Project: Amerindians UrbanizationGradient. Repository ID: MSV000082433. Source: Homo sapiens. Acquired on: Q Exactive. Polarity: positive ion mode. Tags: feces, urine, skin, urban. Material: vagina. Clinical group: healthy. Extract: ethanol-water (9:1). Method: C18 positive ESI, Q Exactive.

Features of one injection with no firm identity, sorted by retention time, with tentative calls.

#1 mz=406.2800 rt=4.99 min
main peaks (>20%): 57.0704 [C4H9+], 125.0962, 127.1119 [C8H15O+], 189.1123 [C9H17O4+], 201.1487 [C11H21O3+], 227.1282, 245.1386 [C12H21O5+], 371.2434 [C20H35O6+ (H2O + NH3 lost)]. other peaks (<20%): 83.0857 [C6H11+], 97.1013 [C7H13+], 107.0856 [C8H11+], 109.1013 [C8H13+], 145.1225 [C8H17O2+], 171.1019 [C9H15O3+].
-> Tentative composition C20H40NO7+.

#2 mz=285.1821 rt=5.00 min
main peaks (>20%): 85.0650 [C5H9O+], 225.1278 [C16H17O+ (C3H8O lost)], 267.1740 [C19H23O+ (H2O lost)]. other peaks (<20%): 71.0859 [C5H11+], 81.0702 [C6H9+], 95.0857 [C7H11+], 109.1014 [C8H13+], 129.0547, 155.0858 [C12H11+], 197.1327 [C15H17+ (C4H8O2 lost)], 224.1200, 249.1851, 267.1970, 285.1845 [C19H25O2+ (precursor)].
-> Tentative composition C19H25O2+. (p = 0.79)

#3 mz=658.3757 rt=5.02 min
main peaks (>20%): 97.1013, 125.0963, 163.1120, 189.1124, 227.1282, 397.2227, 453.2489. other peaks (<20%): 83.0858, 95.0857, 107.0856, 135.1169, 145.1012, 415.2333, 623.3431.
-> Low-mass fragments fit 145.1012 C11H13+, 135.1169 C10H15+, 107.0856 C8H11+, 97.1013 C7H13+, 95.0857 C7H11+, 83.0858 C6H11+.

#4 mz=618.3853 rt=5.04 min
main peaks (>20%): 97.1013 [C7H13+], 123.1170 [C9H15+], 125.0963, 189.1124 [C9H17O4+], 227.1282 [C12H19O4+], 397.2228 [C21H33O7+], 413.2542 [C22H37O7+], 415.2328 [C21H35O8+]. other peaks (<20%): 81.0702 [C6H9+], 83.0858 [C6H11+], 107.0856 [C8H11+], 133.1013, 187.1330 [C10H19O3+], 583.3488 [C31H51O10+ (H2O + NH3 lost)].
-> Tentative composition C31H56NO11+.

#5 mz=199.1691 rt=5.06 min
main peaks (>20%): 199.1691 [C12H23O2+ (precursor)]. other peaks (<20%): 57.0705 [C4H9+], 67.0548 [C5H7+], 69.0703 [C5H9+], 71.0859 [C5H11+], 74.0969, 81.0701 [C6H9+], 83.0858 [C6H11+], 85.1014 [C6H13+], 95.0857 [C7H11+], 97.1013 [C7H13+], 100.0758, 143.0858, 157.1013.
-> Likely formula C12H22O2 ([M+H]+, ion C12H23O2+). (p = 0.75)

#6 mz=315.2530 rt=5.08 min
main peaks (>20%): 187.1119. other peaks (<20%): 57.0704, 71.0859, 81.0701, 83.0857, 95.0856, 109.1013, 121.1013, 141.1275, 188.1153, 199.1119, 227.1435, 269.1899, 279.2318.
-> Likely formula C18H34O4 ([M+H]+, ion C18H35O4+).

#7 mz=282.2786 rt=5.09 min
main peaks (>20%): 57.0704 [C4H9+], 81.0702 [C6H9+], 83.0858 [C6H11+], 95.0857 [C7H11+], 195.1382, 242.2846, 282.2791 [C18H36NO+ (precursor)]. other peaks (<20%): 67.0547 [C5H7+], 69.0703 [C5H9+], 71.0859 [C5H11+], 97.1013 [C7H13+], 107.0856 [C8H11+], 109.1013 [C8H13+], 121.1014.
-> Tentative composition C18H36NO+. (p = 0.81)

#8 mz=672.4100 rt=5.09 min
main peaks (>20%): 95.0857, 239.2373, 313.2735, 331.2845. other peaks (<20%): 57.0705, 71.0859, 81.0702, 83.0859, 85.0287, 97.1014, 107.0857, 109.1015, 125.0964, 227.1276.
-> Low-mass fragments fit 109.1015 C8H13+, 107.0857 C8H11+, 97.1014 C7H13+, 95.0857 C7H11+, 85.0287 C4H5O2+, 83.0859 C6H11+, 81.0702 C6H9+, 71.0859 C5H11+, 57.0705 C4H9+. Candidate ion formulas, none certain: C38H58NO9+ 0.39.

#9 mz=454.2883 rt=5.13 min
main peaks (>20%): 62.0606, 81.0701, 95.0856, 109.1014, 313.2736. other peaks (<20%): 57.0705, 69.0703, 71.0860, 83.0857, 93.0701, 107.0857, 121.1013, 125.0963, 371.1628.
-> Low-mass fragments fit 109.1014 C8H13+, 107.0857 C8H11+, 95.0856 C7H11+, 93.0701 C7H9+, 83.0857 C6H11+, 81.0701 C6H9+, 71.0860 C5H11+, 69.0703 C5H9+, 62.0606 C2H8NO+, 57.0705 C4H9+.

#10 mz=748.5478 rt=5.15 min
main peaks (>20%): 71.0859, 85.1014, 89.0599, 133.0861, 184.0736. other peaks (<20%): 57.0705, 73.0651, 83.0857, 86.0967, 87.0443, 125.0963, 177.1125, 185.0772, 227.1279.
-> Candidate ion formulas, none certain: C40H79NO9P+ 0.72. Top candidate: [M+H]+ of C40H78NO9P. If C40H79NO9P+: assigned ions: 227.1279 C12H19O4+, 184.0736 C5H15NO4P+, 87.0443 C4H7O2+, 86.0967 C5H12N+, 85.1014 C6H13+, 83.0857 C6H11+, 73.0651 C4H9O+, 71.0859 C5H11+, 57.0705 C4H9+.

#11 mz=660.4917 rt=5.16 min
main peaks (>20%): 57.0704 [C4H9+], 71.0859 [C5H11+], 85.1014 [C6H13+], 89.0599 [C4H9O2+], 133.0861. other peaks (<20%): 73.0652 [C4H9O+], 83.0858 [C6H11+], 87.0443 [C4H7O2+], 117.0912 [C6H13O2+], 141.1638, 177.1124 [C8H17O4+], 229.2164 [C14H29O2+], 273.2421, 447.3473.
-> Tentatively CCCCCCCCCCOCCOCCOCCOCCOCCOCCOCCOCCOCCOCCOCCO or a related isomer (C32H66O12, [M+NH4]+). (p = 0.60).
Ranked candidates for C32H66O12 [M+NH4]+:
  CCCCCCCCCCOCCOCCOCCOCCOCCOCCOCCOCCOCCOCCOCCO, p=60%
  something else, p=40%

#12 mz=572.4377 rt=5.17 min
main peaks (>20%): 71.0859 [C5H11+], 85.1014 [C6H13+], 89.0599 [C4H9O2+], 133.0861. other peaks (<20%): 57.0704 [C4H9+], 73.0652 [C4H9O+], 83.0858, 87.0442 [C4H7O2+], 99.1170, 117.0912 [C6H13O2+], 177.1124 [C8H17O4+], 229.2166 [C14H29O2+], 273.2422.
-> Tentatively CCCCCCCCCCOCCOCCOCCOCCOCCOCCOCCOCCOCCO or a related isomer (C28H58O10, [M+NH4]+). (p = 0.54).
Ranked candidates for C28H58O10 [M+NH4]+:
  CCCCCCCCCCOCCOCCOCCOCCOCCOCCOCCOCCOCCO, p=54%
  CC(C)CCCCCCCOCCOCCOCCOCCOCCOCCOCCOCCOCCO, p=4%
  something else, p=42%

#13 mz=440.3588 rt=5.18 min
main peaks (>20%): 71.0859 [C5H11+], 85.1013 [C6H13+], 89.0598 [C4H9O2+], 133.0860. other peaks (<20%): 57.0704 [C4H9+], 73.0651 [C4H9O+], 83.0857, 117.0910, 177.1122 [C8H17O4+], 229.2164 [C14H29O2+], 283.1748 [C12H27O7+], 423.3321 [C22H47O7+ (NH3 lost)].
-> Tentatively CCCCCCCCCCOCCOCCOCCOCCOCCOCCO or a related isomer (C22H46O7, [M+NH4]+). (p = 0.64).
Ranked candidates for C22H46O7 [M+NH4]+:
  CCCCCCCCCCOCCOCCOCCOCCOCCOCCO, p=64%
  CC(C)CCCCCCCOCCOCCOCCOCCOCCOCCO, p=6%
  something else, p=30%

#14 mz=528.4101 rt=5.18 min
main peaks (>20%): 71.0859 [C5H11+], 85.1014 [C6H13+], 89.0599 [C4H9O2+], 133.0861. other peaks (<20%): 57.0704 [C4H9+], 73.0652 [C4H9O+], 87.0442 [C4H7O2+], 99.1170, 117.0911 [C6H13O2+], 177.1123 [C8H17O4+], 185.1904, 229.2165 [C14H29O2+], 273.2423, 511.3845 [C26H55O9+ (NH3 lost)].
-> Likely CCCCCCCCCCOCCOCCOCCOCCOCCOCCOCCOCCO or a close isomer (C26H54O9, [M+NH4]+). Likely class: Organooxygen compounds. (p = 0.71).
Ranked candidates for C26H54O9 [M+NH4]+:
  CCCCCCCCCCOCCOCCOCCOCCOCCOCCOCCOCCO, p=71%
  something else, p=29%

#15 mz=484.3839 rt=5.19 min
main peaks (>20%): 71.0859 [C5H11+], 85.1014 [C6H13+], 89.0598 [C4H9O2+], 133.0861. other peaks (<20%): 57.0704 [C4H9+], 73.0652 [C4H9O+], 117.0911 [C6H13O2+], 141.1640, 177.1123 [C8H17O4+], 185.1901, 229.2164 [C14H29O2+], 273.2424, 327.2013 [C14H31O8+], 467.3588 [C24H51O8+ (NH3 lost)].
-> Tentatively CCCCCCCCCCOCCOCCOCCOCCOCCOCCOCCO or a related isomer (C24H50O8, [M+NH4]+). (p = 0.68).
Ranked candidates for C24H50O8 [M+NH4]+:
  CCCCCCCCCCOCCOCCOCCOCCOCCOCCOCCO, p=68%
  something else, p=32%

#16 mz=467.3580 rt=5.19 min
main peaks (>20%): 57.0705 [C4H9+], 71.0859 [C5H11+], 85.1014 [C6H13+], 89.0599 [C4H9O2+], 133.0861. other peaks (<20%): 73.0652 [C4H9O+], 83.0858, 87.0443, 117.0911, 177.1124 [C8H17O4+], 447.3479.
-> Tentatively CCCCCCCCCCOCCOCCOCCOCCOCCOCCOCCO or a related isomer (C24H50O8, [M+H]+). (p = 0.55).
Ranked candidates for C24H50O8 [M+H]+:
  CCCCCCCCCCOCCOCCOCCOCCOCCOCCOCCO, p=55%
  something else, p=45%

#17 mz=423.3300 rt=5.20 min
main peaks (>20%): 71.0860 [C5H11+], 85.1014 [C6H13+], 89.0599 [C4H9O2+], 133.0861. other peaks (<20%): 57.0705 [C4H9+], 73.0652 [C4H9O+], 83.0858, 177.1124 [C8H17O4+].
-> Tentatively CCCCCCCCCCOCCOCCOCCOCCOCCOCCO or a related isomer (C22H46O7, [M+H]+). Likely class: Organooxygen compounds. (p = 0.60).
Ranked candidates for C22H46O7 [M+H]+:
  CCCCCCCCCCOCCOCCOCCOCCOCCOCCO, p=60%
  something else, p=40%

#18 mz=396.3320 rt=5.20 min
main peaks (>20%): 71.0860 [C5H11+], 85.1014 [C6H13+], 89.0599 [C4H9O2+], 133.0861, 379.3061 [C20H43O6+ (NH3 lost)]. other peaks (<20%): 57.0705 [C4H9+], 73.0652 [C4H9O+], 83.0858, 141.1640, 151.0968, 177.1124 [C8H17O4+], 185.1903, 229.2166, 239.1492 [C10H23O6+].
-> Tentatively 2-[2-[2-[2-(2-decoxyethoxy)ethoxy]ethoxy]ethoxy]ethanol, CCCCCCCCCCOCCOCCOCCOCCOCCO or a related isomer (C20H42O6, [M+NH4]+). Likely class: Organooxygen compounds. (p = 0.53).
Ranked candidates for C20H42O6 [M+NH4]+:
  2-[2-[2-[2-(2-decoxyethoxy)ethoxy]ethoxy]ethoxy]ethanol, CCCCCCCCCCOCCOCCOCCOCCOCCO, p=53%
  CCCCC(C)CCCCOCCOCCOCCOCCOCCO, p=6%
  CCCCCCC(C)CCOCCOCCOCCOCCOCCO, p=5%
  CC(C)CCCCCCCOCCOCCOCCOCCOCCO, p=4%
  CCCCCC(C)CCCOCCOCCOCCOCCOCCO, p=4%
  something else, p=28%

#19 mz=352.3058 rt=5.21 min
main peaks (>20%): 57.0704 [C4H9+], 71.0859 [C5H11+], 85.1014 [C6H13+], 89.0599, 90.0631, 133.0860, 336.2827. other peaks (<20%): 58.0738, 72.0892, 86.1047, 134.0894, 195.1228 [C8H19O5+], 196.1263, 337.2851.
-> Tentatively 2-[2-[2-(2-decoxyethoxy)ethoxy]ethoxy]ethanol, CCCCCCCCCCOCCOCCOCCOCCO or a related isomer (C18H38O5, [M+NH4]+). (p = 0.61).
Ranked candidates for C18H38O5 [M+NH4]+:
  2-[2-[2-(2-decoxyethoxy)ethoxy]ethoxy]ethanol, CCCCCCCCCCOCCOCCOCCOCCO, p=61%
  2-[2-[2-[2-(8-methylnonoxy)ethoxy]ethoxy]ethoxy]ethanol, CC(C)CCCCCCCOCCOCCOCCOCCO, p=5%
  2-[2-[2-[2-(3-methylnonoxy)ethoxy]ethoxy]ethoxy]ethanol, CCCCCCC(C)CCOCCOCCOCCOCCO, p=4%
  something else, p=30%

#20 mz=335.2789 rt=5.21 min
main peaks (>20%): 57.0705 [C4H9+], 71.0859 [C5H11+], 85.1014 [C6H13+], 89.0599, 133.0861. other peaks (<20%): 73.0651, 107.0704 [C4H11O3+], 151.0967 [C6H15O4+], 177.1124, 195.1229 [C8H19O5+], 335.2792 [C18H39O5+ (precursor)].
-> Tentatively 2-[2-[2-(2-decoxyethoxy)ethoxy]ethoxy]ethanol, CCCCCCCCCCOCCOCCOCCOCCO or a related isomer (C18H38O5, [M+H]+). Likely class: Organooxygen compounds. (p = 0.70).
Ranked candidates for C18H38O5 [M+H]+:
  2-[2-[2-(2-decoxyethoxy)ethoxy]ethoxy]ethanol, CCCCCCCCCCOCCOCCOCCOCCO, p=70%
  something else, p=30%

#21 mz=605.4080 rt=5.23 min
main peaks (>20%): 425.3422 [C29H45O2+]. other peaks (<20%): 69.0704, 81.0702 [C6H9+], 83.0858, 95.0857 [C7H11+], 97.1013, 107.0857, 109.1014 [C8H13+], 133.1014, 173.0964 [C12H13O+], 267.1745 [C19H23O+], 407.3316 [C29H43O+], 426.3457, 605.4105 [C35H57O8+ (precursor)].
-> Tentative composition C35H57O8+. (p = 0.56)

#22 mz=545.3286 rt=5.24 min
main peaks (>20%): 57.0705 [C4H9+], 83.0858 [C6H11+], 97.1013 [C7H13+], 111.0806 [C7H11O+], 125.0963, 127.1119 [C8H15O+], 175.0968 [C8H15O4+], 189.1124 [C9H17O4+], 213.1125 [C11H17O4+], 227.1282 [C12H19O4+], 357.2278 [C19H33O6+], 371.2437 [C20H35O6+], 383.2071 [C20H31O7+], 401.2174 [C20H33O8+].
-> Tentative composition C28H49O10+.

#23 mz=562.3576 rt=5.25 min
main peaks (>20%): 57.0705 [C4H9+], 83.0858 [C6H11+], 97.1013 [C7H13+], 111.0806 [C7H11O+], 125.0962, 175.0968 [C8H15O4+], 189.1123 [C9H17O4+], 213.1125 [C11H17O4+], 227.1282 [C12H19O4+], 357.2278 [C19H33O6+], 371.2435 [C20H35O6+], 383.2070, 401.2177 [C20H33O8+], 527.3214 [C28H47O9+ (H2O + NH3 lost)].
-> Tentative composition C28H52NO10+.

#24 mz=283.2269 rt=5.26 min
main peaks (>20%): 57.0704 [C4H9+], 71.0859 [C5H11+], 169.1225 [C10H17O2+], 242.2845. other peaks (<20%): 67.0546 [C5H7+], 69.0703 [C5H9+], 81.0701 [C6H9+], 85.1014 [C6H13+], 95.0857 [C7H11+], 109.1013 [C8H13+], 121.1013, 155.1432 [C10H19O+], 237.2217 [C16H29O+ (CH2O2 lost)], 265.2165 [C17H29O2+ (H2O lost)].
-> The ion is C17H31O3+. This scan alone may not settle the call. (p = 0.96)

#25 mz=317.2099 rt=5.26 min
main peaks (>20%): 81.0701 [C6H9+], 95.0857 [C7H11+], 317.2098 [C20H29O3+ (precursor)]. other peaks (<20%): 57.0704 [C4H9+], 67.0547 [C5H7+], 69.0703 [C5H9+], 71.0496 [C4H7O+], 83.0858 [C6H11+], 97.1013 [C7H13+], 109.1013 [C8H13+], 111.1170 [C8H15+], 123.1170 [C9H15+], 271.2054 [C19H27O+ (CH2O2 lost)], 299.1998 [C20H27O2+ (H2O lost)].
-> Likely formula C20H28O3 ([M+H]+, ion C20H29O3+). Likely class: Prenol lipids. This scan alone may not settle the call. (p = 0.82)

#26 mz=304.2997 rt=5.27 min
main peaks (>20%): 91.0544 [C7H7+], 105.0700 [C8H9+], 212.2375 [C14H30N+ (C7H8 lost)], 304.2994 [C21H38N+ (precursor)]. other peaks (<20%): 58.0657 [C3H8N+], 67.0546 [C5H7+], 69.0703 [C5H9+], 81.0701 [C6H9+], 93.0701 [C7H9+], 95.0857 [C7H11+], 119.0857 [C9H11+], 131.0857 [C10H11+], 133.1013, 145.1013 [C11H13+].
-> Likely Benzododecinium, CCCCCCCCCCCC[N+](C)(C)Cc1ccccc1 or a close isomer (C21H38N, [M]+). (p = 0.78).
Ranked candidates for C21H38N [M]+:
  Benzododecinium, CCCCCCCCCCCC[N+](C)(C)Cc1ccccc1, p=78%
  something else, p=22%

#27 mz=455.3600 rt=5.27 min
main peaks (>20%): 81.0701 [C6H9+], 89.0599 [C4H9O2+], 95.0857 [C7H11+], 109.1014 [C8H13+], 133.0861, 283.1751 [C12H27O7+], 455.3594 [C23H51O8+ (precursor)]. other peaks (<20%): 69.0703 [C5H9+], 83.0858 [C6H11+], 93.0700 [C7H9+], 107.0856 [C8H11+], 121.1014, 177.1127 [C8H17O4+], 437.3492 [C23H49O7+ (H2O lost)].
-> Tentative composition C23H51O8+. Another ion of the same compound would help confirm this. (p = 0.69)

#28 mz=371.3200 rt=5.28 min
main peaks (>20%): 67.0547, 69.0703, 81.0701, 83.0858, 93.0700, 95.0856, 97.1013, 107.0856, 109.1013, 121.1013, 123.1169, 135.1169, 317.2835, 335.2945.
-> Low-mass fragments fit 135.1169 C10H15+, 123.1169 C9H15+, 109.1013 C8H13+, 107.0856 C8H11+, 97.1013 C7H13+, 95.0856 C7H11+, 93.0700 C7H9+, 83.0858 C6H11+, 81.0701 C6H9+, 69.0703 C5H9+, 67.0547 C5H7+.

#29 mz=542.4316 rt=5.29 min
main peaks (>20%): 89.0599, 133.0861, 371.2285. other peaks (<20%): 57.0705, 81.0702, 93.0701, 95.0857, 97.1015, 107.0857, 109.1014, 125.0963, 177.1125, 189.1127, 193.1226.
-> Low-mass fragments fit 109.1014 C8H13+, 107.0857 C8H11+, 97.1015 C7H13+, 95.0857 C7H11+, 89.0599 C4H9O2+, 81.0702 C6H9+, 57.0705 C4H9+.
